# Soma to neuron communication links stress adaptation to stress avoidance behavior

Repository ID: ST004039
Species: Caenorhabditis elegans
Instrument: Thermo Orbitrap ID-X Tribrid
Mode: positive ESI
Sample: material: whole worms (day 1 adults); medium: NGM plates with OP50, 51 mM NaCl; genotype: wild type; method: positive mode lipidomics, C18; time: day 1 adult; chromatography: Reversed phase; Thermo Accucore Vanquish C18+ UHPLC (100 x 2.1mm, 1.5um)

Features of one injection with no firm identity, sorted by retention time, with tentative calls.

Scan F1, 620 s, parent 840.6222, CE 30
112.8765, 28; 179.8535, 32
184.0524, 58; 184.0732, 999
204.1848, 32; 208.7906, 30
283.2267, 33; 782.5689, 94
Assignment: Best ion formula, uncertain: C46H87N3O8P+. Another ion of the same compound would help confirm this.

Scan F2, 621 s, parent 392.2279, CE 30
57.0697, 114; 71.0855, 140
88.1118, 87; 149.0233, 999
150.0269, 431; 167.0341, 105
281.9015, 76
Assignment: Best ion formula, uncertain: C18H34NO8+. The call may need more than this one scan. The spectrum may be mixed.

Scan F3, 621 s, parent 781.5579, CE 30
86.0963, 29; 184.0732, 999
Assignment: Tentatively the lipid PC 36:5 (C44H78NO8P, [M+H]+). The selected precursor is its M+1 isotope peak.
